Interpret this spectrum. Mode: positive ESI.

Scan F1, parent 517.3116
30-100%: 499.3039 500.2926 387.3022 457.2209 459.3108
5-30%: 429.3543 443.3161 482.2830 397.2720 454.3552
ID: Best ion formula, uncertain: C28H46NaO7+. RT = 1.2 min

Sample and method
Species: Homo sapiens
Instrument: LTQ Velos ETD
Study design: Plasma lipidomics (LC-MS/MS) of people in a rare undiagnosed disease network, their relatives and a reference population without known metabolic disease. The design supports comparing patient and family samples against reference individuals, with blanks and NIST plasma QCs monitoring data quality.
Material: blood plasma
Method: LC-MS/MS lipidomics positive mode
Clinical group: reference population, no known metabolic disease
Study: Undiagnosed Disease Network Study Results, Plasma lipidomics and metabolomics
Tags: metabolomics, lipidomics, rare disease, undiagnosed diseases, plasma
